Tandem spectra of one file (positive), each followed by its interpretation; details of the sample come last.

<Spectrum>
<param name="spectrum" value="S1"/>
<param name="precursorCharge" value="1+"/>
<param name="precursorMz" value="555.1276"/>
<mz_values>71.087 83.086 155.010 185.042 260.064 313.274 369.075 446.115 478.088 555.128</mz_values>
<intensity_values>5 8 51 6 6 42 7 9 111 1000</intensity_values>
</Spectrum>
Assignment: Tentative composition C31H23O10+. A better scan would help confirm this. Retention time: 7.5 min.

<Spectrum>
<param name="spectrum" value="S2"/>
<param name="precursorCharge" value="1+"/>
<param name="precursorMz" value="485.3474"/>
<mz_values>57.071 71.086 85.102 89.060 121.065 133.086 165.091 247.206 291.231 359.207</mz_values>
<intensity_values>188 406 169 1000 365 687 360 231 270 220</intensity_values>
<assignment>"C4H9+" "C5H11+" "C6H13+" "" "C8H9O+" "" "C10H13O2+" "C17H27O+" "" "C18H31O7+"</assignment>
</Spectrum>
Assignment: [M+H]+ of C27H48O7; a weak lead is CCCCCCCCCc1ccc(OCCOCCOCCOCCOCCOCCO)cc1 or something close to it. Class: Phenol ethers. Estimated probability 0.53. Retention time: 7.4 min.
Possible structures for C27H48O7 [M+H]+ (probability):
CCCCCCCCCc1ccc(OCCOCCOCCOCCOCCOCCO)cc1, p=0.32
CCCCCCC(C)(C)c1ccc(OCCOCCOCCOCCOCCOCCO)cc1, p=0.12
CCC(C)CCC(CC)c1ccc(OCCOCCOCCOCCOCCOCCO)cc1, p=0.04
something else, p=0.52

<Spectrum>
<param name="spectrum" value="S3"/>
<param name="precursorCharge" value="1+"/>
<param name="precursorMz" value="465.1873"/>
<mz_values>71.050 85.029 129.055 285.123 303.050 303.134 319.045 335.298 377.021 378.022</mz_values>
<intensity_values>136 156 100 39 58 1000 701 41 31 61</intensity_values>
<assignment>"C4H7O+" "C4H5O2+" "C6H9O3+" "" "C15H11O7+" "C16H19N2O4+" "C15H11O8+" "" "" ""</assignment>
</Spectrum>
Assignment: Ion C22H29N2O9+, likely [M+H]+ of C22H28N2O9; structure open. Estimated probability 0.71. Retention time: 4.9 min.

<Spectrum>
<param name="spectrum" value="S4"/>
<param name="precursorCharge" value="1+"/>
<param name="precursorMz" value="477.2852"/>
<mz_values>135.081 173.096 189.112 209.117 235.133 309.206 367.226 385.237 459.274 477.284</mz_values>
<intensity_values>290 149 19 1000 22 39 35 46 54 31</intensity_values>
<assignment>"C9H11O+" "C12H13O+" "" "C12H17O3+ (piece *C(C)(C)c1ccc(OCC(O)CO)cc1)" "" "" "" "C24H33O4+ (piece *c1ccc(C(C)(C)c2ccc(OCC(O)COCCOCCCC)cc2)cc1)" "C27H39O6+" "C27H41O7+ precursor"</assignment>
</Spectrum>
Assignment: Likely CCCCOCCOCC(O)COc1ccc(C(C)(C)c2ccc(OCC(O)CO)cc2)cc1 (C27H40O7, [M+H]+). Estimated probability 0.72. Retention time: 7.5 min.
Possible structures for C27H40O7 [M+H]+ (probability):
CCCCOCCOCC(O)COc1ccc(C(C)(C)c2ccc(OCC(O)CO)cc2)cc1, p=0.72
something else, p=0.28

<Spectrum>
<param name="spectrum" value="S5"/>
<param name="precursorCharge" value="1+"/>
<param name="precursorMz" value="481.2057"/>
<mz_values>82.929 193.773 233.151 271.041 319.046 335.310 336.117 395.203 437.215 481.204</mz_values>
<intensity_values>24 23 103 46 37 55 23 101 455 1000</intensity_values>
<assignment>"" "" "C13H22NaO2+" "" "" "" "" "C19H32NaO7+" "C21H34NaO8+" "C22H34NaO10+ precursor"</assignment>
</Spectrum>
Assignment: Ion C22H34NaO10+, likely [M+Na]+ of C22H34O10; structure open. A better scan would help confirm this. Estimated probability 0.92. Retention time: 5.2 min.
Possible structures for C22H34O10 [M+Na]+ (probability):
CC1=CC(=O)CC(C)(C)C1CCC(C)OC1OC(COC(=O)CC(=O)O)C(O)C(O)C1O, p=0.15
something else, p=0.85

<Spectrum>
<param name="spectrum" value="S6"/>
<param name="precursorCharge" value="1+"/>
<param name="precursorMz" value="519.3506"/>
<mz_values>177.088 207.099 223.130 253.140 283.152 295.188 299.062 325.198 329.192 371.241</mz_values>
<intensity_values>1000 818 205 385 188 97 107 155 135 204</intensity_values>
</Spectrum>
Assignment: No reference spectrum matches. Formula: undetermined. Retention time: 7.1 min.

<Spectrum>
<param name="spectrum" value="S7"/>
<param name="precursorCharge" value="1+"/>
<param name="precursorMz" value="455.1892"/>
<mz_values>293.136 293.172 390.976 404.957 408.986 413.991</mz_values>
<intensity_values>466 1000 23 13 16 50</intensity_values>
<assignment>"C14H22NaO5+" "C15H26NaO4+" "" "" "" ""</assignment>
</Spectrum>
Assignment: Tentative composition C20H32NaO10+. Estimated probability 0.65. Retention time: 5.0 min.

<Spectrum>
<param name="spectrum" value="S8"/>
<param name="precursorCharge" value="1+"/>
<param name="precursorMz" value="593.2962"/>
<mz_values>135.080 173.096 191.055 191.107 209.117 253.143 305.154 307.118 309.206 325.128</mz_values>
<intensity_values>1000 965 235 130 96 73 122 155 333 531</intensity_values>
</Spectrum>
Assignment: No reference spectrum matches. Formula candidates: C31H45O11+ (score 0.69, explains 92%). If right, neutral C31H44O11, [M+H]+. Assuming C31H45O11+: peaks explained: 325.128 C16H21O7+, 309.206 C18H29O4+, 307.118 C16H19O6+, 305.154 C21H21O2+, 253.143 C14H21O4+, 209.117 C12H17O3+, 191.107 C12H15O2+, 191.055 C7H11O6+, 173.096 C12H13O+, 135.080 C9H11O+. Retention time: 7.4 min.

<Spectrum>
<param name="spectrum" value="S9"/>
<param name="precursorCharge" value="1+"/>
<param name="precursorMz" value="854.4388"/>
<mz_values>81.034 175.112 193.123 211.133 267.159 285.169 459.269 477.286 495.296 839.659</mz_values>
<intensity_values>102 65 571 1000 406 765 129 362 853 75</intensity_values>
<assignment>"C5H5O+" "C12H15O+" "C12H17O2+" "C12H19O3+" "C15H23O4+" "C15H25O5+" "C34H35O+" "C27H41O7+" "C27H43O8+" ""</assignment>
</Spectrum>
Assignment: Tentative composition C39H68NO19+. Estimated probability 0.68. Retention time: 5.5 min.

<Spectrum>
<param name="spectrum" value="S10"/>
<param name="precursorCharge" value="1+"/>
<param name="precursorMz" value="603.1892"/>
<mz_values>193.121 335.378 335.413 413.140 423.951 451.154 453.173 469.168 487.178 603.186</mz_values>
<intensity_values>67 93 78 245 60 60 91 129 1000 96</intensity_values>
<assignment>"C10H18NaO2+" "" "" "" "" "" "C20H30NaO10+" "C20H30NaO11+" "C20H32NaO12+" "C24H36NaO16+ precursor"</assignment>
</Spectrum>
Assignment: Tentative composition C24H36NaO16+. Estimated probability 0.71. Retention time: 7.5 min.

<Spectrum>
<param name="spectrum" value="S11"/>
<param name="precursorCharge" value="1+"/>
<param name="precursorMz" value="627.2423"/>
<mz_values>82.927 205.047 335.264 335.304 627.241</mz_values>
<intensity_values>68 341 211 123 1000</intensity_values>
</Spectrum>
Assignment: Tentative composition C31H40NaO12+. A better scan would help confirm this. Retention time: 5.0 min.

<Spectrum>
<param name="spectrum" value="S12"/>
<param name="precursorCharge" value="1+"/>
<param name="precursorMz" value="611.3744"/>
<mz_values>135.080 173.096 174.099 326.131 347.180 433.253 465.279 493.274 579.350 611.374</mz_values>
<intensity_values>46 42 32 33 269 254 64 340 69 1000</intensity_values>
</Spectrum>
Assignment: Tentative composition C31H56NaO10+. Another ion of the same compound would help confirm this. Retention time: 7.4 min.

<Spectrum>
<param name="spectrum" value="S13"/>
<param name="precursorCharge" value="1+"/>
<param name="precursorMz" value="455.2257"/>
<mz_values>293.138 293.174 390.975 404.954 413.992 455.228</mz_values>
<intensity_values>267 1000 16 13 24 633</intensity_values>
<assignment>"C14H22NaO5+" "C15H26NaO4+" "" "" "" "C21H36NaO9+ precursor"</assignment>
</Spectrum>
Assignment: Tentative composition C21H36NaO9+. A better scan would help confirm this. Estimated probability 0.79. Retention time: 5.0 min.

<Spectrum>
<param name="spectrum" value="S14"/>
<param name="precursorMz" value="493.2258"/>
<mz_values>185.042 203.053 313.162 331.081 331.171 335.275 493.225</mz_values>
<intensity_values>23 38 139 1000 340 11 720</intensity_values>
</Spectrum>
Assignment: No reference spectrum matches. Formula candidates: C26H37O7S+ (score 0.73, explains 100%). If right, neutral C26H36O7S, [M+H]+. Assuming C26H37O7S+: assigned ions: 331.171 C23H23O2+, 331.081 C17H15O7+, 313.162 C20H25OS+. Precursor loses C6H12O6 to 313.162. Retention time: 4.9 min.

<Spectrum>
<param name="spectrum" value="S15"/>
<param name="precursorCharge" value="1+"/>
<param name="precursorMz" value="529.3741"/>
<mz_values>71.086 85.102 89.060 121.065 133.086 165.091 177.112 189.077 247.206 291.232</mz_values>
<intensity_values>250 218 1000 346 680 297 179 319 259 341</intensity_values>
<assignment>"C5H11+" "C6H13+" "" "C8H9O+" "" "C10H13O2+" "" "" "C17H27O+" "C19H31O2+"</assignment>
</Spectrum>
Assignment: [M+H]+ of C29H52O8; a weak lead is CCCCCCCCCc1ccc(OCCOCCOCCOCCOCCOCCOCCO)cc1 or something close to it. Class: Phenol ethers. Estimated probability 0.52. Retention time: 7.3 min.
Possible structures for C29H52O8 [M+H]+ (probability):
CCCCCCCCCc1ccc(OCCOCCOCCOCCOCCOCCOCCO)cc1, p=0.43
CCCCCCC(C)(C)c1ccc(OCCOCCOCCOCCOCCOCCOCCO)cc1, p=0.05
CCCCCCCCCc1ccccc1OCCOCCOCCOCCOCCOCCOCCO, p=0.03
something else, p=0.49

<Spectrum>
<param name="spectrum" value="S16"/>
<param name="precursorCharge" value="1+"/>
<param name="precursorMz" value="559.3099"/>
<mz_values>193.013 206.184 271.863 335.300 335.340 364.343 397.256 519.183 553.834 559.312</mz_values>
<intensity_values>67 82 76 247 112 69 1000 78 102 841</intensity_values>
<assignment>"C9H5O5+" "" "" "" "" "" "C20H38NaO6+" "" "" "C26H48NaO11+ precursor"</assignment>
</Spectrum>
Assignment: Tentative composition C26H48NaO11+. A better scan would help confirm this. Estimated probability 0.69. Retention time: 5.1 min.

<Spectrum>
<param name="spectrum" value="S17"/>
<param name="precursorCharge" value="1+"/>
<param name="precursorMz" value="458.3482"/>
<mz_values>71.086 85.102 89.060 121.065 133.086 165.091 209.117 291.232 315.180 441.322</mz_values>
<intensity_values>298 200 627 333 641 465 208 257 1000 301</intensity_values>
<assignment>"C5H11+" "C6H13+" "" "C8H9O+" "" "C10H13O2+" "C12H17O3+" "" "C16H27O6+" "C25H45O6+"</assignment>
</Spectrum>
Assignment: [M+NH4]+ of C25H44O6; a weak lead is CCCCCCCCCc1ccc(OCCOCCOCCOCCOCCO)cc1 or something close to it. Class: Benzene and substituted derivatives. Estimated probability 0.51. Retention time: 7.5 min.
Possible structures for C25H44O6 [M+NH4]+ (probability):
CCCCCCC(C)(C)c1ccc(OCCOCCOCCOCCOCCO)cc1, p=0.28
CCCCCCCCCc1ccc(OCCOCCOCCOCCOCCO)cc1, p=0.14
something else, p=0.58

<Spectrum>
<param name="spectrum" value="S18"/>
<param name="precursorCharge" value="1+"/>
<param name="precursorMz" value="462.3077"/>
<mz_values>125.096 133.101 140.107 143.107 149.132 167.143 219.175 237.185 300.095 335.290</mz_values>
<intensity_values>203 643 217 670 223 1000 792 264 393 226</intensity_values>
<assignment>"C8H13O+" "C10H13+" "" "C8H15O2+" "C11H17+" "C11H19O+" "C15H23O+" "C15H25O2+" "" ""</assignment>
</Spectrum>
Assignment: Tentative composition C23H44NO8+. Estimated probability 0.81. Retention time: 5.1 min.

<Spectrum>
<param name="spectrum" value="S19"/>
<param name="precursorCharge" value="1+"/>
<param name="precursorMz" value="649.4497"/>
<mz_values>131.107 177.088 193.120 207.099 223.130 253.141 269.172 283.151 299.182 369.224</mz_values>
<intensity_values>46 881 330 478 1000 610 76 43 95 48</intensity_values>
<assignment>"C7H15O2+" "" "" "" "" "" "C13H26NaO4+" "" "C14H28NaO5+" ""</assignment>
</Spectrum>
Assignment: Tentative composition C32H66NaO11+. Another ion of the same compound would help confirm this. Estimated probability 0.59. Retention time: 7.6 min.

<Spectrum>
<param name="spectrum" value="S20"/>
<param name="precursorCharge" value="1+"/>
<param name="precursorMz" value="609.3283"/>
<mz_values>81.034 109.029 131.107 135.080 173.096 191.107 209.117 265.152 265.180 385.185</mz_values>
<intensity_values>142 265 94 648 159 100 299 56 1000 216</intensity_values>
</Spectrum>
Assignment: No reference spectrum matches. Formula: undetermined. Fragments with one fitting formula: 131.107 C7H15O2+, 109.029 C6H5O2+, 81.034 C5H5O+. Retention time: 6.8 min.

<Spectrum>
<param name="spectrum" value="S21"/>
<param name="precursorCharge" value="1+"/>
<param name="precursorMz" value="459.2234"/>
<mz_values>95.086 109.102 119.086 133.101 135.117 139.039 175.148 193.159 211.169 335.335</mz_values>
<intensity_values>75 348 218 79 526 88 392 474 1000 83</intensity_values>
<assignment>"C7H11+" "C8H13+" "C9H11+" "C10H13+" "C10H15+" "C7H7O3+" "C13H19+" "C13H21O+" "C13H23O2+" ""</assignment>
</Spectrum>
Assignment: [M+H]+ of C22H34O10; a weak lead is CC1=CC(=O)CC(C)(C)C1CCC(C)OC1OC(COC(=O)CC(=O)O)C(O)C(O)C1O or something close to it. Estimated probability 0.69. Retention time: 5.2 min.
Possible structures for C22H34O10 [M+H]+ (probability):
CC1=CC(=O)CC(C)(C)C1CCC(C)OC1OC(COC(=O)CC(=O)O)C(O)C(O)C1O, p=0.69
something else, p=0.31

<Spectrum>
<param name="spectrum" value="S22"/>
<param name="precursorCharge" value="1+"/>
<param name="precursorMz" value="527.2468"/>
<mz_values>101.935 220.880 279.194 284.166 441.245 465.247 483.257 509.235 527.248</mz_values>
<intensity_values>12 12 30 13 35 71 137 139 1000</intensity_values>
<assignment>"" "" "C15H28NaO3+" "" "C21H38NaO8+" "C23H38NaO8+" "C23H40NaO9+" "C24H38NaO10+" "C24H40NaO11+ precursor"</assignment>
</Spectrum>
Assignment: Ion C24H40NaO11+, likely [M+Na]+ of C24H40O11; structure open. Estimated probability 0.73. Retention time: 5.5 min.

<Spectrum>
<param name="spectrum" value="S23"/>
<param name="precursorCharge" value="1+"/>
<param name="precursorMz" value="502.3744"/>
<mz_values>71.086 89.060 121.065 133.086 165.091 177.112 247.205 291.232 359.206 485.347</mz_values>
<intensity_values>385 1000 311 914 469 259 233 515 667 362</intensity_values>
<assignment>"C5H11+" "" "C8H9O+" "" "C10H13O2+" "" "C17H27O+" "" "C18H31O7+" "C27H49O7+"</assignment>
</Spectrum>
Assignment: [M+NH4]+ of C27H48O7; a weak lead is CCCCCCCCCc1ccc(OCCOCCOCCOCCOCCOCCO)cc1 or something close to it. Class: Benzene and substituted derivatives. Estimated probability 0.51. Retention time: 7.4 min.
Possible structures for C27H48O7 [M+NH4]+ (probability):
CCCCCCC(C)(C)c1ccc(OCCOCCOCCOCCOCCOCCO)cc1, p=0.21
CCCCCCCCCc1ccc(OCCOCCOCCOCCOCCOCCO)cc1, p=0.14
something else, p=0.65

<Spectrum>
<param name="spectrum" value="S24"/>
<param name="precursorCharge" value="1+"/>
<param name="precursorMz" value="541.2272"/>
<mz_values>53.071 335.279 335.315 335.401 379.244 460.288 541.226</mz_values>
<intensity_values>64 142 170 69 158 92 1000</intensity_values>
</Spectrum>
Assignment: Tentative composition C24H38NaO12+. A better scan would help confirm this. Retention time: 5.1 min.

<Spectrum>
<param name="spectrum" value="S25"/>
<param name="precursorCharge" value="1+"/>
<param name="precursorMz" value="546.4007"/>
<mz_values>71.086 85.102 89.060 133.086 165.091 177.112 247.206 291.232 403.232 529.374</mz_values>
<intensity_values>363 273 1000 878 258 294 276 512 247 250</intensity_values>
<assignment>"C5H11+" "C6H13+" "" "" "C10H13O2+" "" "C17H27O+" "C19H31O2+" "C20H35O8+" "C29H53O8+"</assignment>
</Spectrum>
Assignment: [M+NH4]+ of C29H52O8; a weak lead is CCCCCCCCCc1ccc(OCCOCCOCCOCCOCCOCCOCCO)cc1 or something close to it. Class: Benzene and substituted derivatives. Estimated probability 0.52. Retention time: 7.3 min.
Possible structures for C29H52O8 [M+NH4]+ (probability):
CCCCCCCCCc1ccc(OCCOCCOCCOCCOCCOCCOCCO)cc1, p=0.22
CCCCCCC(C)(C)c1ccc(OCCOCCOCCOCCOCCOCCOCCO)cc1, p=0.18
something else, p=0.60

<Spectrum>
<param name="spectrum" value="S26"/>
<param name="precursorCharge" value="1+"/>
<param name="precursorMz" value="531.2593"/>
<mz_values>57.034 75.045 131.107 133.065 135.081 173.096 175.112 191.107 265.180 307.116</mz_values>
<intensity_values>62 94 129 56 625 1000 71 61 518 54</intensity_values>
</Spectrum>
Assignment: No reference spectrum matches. Formula candidates: C29H39O9+ (score 0.83, explains 94%). Assuming C29H39O9+: peaks explained: 265.180 C16H25O3+, 191.107 C12H15O2+, 175.112 C12H15O+, 173.096 C12H13O+, 135.081 C9H11O+, 133.065 C9H9O+, 131.107 C7H15O2+, 75.045 C3H7O2+, 57.034 C3H5O+. Retention time: 7.5 min.

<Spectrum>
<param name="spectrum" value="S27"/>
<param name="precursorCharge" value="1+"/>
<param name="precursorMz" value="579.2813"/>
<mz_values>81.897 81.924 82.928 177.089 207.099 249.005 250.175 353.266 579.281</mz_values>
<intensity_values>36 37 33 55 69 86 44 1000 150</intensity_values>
<assignment>"" "" "" "C9H14NaO2+" "C10H16NaO3+" "" "" "C19H38NaO4+" "C25H48NaO11S+ precursor"</assignment>
</Spectrum>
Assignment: Likely the lipid SQMG 16:0 (C25H48O11S, [M+Na]+). Estimated probability 0.75. Retention time: 6.9 min.

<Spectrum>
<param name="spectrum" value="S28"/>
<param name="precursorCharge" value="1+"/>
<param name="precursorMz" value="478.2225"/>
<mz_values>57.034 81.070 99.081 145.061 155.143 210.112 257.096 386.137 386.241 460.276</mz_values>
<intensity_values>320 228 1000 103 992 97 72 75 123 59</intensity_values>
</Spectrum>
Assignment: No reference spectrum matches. Formula: undetermined. Fragments with one fitting formula: 145.061 C5H9N2O3+, 99.081 C6H11O+, 81.070 C6H9+, 57.034 C3H5O+. Retention time: 5.9 min.

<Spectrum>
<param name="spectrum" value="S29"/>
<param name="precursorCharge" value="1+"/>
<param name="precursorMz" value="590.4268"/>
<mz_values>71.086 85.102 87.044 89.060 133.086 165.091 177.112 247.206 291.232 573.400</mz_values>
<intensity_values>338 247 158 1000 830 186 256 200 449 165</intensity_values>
<assignment>"C5H11+" "C6H13+" "C4H7O2+" "" "" "C10H13O2+" "" "C17H27O+" "C19H31O2+" "C31H57O9+"</assignment>
</Spectrum>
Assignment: [M+NH4]+ of C31H56O9; a weak lead is CCCCCCCCCc1ccc(OCCOCCOCCOCCOCCOCCOCCOCCO)cc1 or something close to it. Class: Phenol ethers. Estimated probability 0.52. Retention time: 7.2 min.
Possible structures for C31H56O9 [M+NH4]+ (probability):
CCCCCCCCCc1ccc(OCCOCCOCCOCCOCCOCCOCCOCCO)cc1, p=0.30
CCCCCCC(C)(C)c1ccc(OCCOCCOCCOCCOCCOCCOCCOCCO)cc1, p=0.20
something else, p=0.50

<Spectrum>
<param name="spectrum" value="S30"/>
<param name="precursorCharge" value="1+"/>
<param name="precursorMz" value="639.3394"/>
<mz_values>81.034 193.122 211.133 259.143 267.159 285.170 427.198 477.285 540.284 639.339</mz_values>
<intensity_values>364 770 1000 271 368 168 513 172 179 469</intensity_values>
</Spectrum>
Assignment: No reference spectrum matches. Formula candidates: C34H47N4O8+ (score 0.10, explains 96%). Precursor loses C6H10O5 to 477.285. Fragments with one fitting formula: 81.034 C5H5O+. Retention time: 5.5 min.

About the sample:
Source: Cercis canadensis
Instrument: Orbitrap Fusion
Study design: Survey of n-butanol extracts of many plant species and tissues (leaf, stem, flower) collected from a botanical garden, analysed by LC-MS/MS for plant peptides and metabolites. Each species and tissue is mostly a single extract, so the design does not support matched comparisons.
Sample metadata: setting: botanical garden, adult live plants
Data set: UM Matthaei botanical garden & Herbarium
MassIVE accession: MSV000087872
